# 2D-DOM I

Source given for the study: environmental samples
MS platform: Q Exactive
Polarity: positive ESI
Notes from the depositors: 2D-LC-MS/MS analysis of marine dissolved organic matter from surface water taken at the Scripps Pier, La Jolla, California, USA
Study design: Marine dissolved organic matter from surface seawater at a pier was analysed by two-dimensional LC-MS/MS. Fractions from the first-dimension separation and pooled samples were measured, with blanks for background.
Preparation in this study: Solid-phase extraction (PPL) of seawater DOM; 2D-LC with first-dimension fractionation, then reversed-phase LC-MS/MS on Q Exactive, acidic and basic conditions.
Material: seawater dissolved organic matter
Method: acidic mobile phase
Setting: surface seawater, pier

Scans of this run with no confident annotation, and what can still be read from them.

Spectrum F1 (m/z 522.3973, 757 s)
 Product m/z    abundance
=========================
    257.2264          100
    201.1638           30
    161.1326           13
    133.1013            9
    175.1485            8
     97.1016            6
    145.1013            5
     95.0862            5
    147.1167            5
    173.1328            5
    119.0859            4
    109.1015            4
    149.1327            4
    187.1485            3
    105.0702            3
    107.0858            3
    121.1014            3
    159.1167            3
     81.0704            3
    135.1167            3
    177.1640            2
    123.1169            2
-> Small ions: 173.1328 C13H17+, 161.1326 C12H17+, 147.1167 C11H15+, 145.1013 C11H13+, 133.1013 C10H13+, 97.1016 C7H13+, 95.0862 C7H11+. Formula candidates: C31H56NO3S+ 0.41. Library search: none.

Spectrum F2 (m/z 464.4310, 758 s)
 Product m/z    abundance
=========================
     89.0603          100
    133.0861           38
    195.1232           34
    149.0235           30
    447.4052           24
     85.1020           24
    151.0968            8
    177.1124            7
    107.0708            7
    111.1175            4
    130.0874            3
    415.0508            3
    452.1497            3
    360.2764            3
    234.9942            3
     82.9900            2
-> [M+NH4]+ of C26H54O5; a weak lead is 2-[2-[2-(2-octadecoxyethoxy)ethoxy]ethoxy]ethanol, CCCCCCCCCCCCCCCCCCOCCOCCOCCOCCO or something close to it. Likely class: Organooxygen compounds. (p = 0.68).
Peak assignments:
m/z 85.1020 C6H13+
m/z 107.0708 C4H11O3+
m/z 151.0968 C6H15O4+
m/z 195.1232 C8H19O5+
m/z 447.4052 C26H55O5+ (NH3 lost)
Chance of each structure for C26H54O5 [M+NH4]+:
2-[2-[2-(2-octadecoxyethoxy)ethoxy]ethoxy]ethanol, CCCCCCCCCCCCCCCCCCOCCOCCOCCOCCO 68%
other 32%

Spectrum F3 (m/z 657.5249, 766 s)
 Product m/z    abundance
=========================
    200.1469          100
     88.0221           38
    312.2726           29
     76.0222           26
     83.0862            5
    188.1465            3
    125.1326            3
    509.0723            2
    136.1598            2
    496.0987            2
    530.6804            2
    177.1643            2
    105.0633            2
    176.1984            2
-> Small ions: 83.0862 C6H11+. Formula candidates: C37H73N2O5S+ 0.15. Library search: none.

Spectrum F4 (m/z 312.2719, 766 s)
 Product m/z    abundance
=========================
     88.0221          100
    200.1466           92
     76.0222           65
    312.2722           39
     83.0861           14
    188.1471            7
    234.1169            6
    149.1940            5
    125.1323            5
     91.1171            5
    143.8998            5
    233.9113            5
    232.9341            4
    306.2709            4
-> Best ion formula, uncertain: C19H38NS+. (p = 0.86).
Peak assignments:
m/z 76.0222 C2H6NS+
m/z 83.0861 C6H11+
m/z 88.0221 C3H6NS+
m/z 125.1323 C9H17+ (C10H21NS lost)
m/z 188.1471 C10H22NS+ (C9H16 lost)
m/z 200.1466 C11H22NS+ (C8H16 lost)
m/z 312.2722 C19H38NS+ (precursor)

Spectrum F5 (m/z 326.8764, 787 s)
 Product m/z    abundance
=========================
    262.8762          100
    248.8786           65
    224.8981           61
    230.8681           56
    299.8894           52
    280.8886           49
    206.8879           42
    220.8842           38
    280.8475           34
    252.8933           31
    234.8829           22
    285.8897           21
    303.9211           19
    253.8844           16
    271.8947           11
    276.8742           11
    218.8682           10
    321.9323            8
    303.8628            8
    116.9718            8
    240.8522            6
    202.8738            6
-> Likely inorganic or metal-containing ion. (p = 0.80)
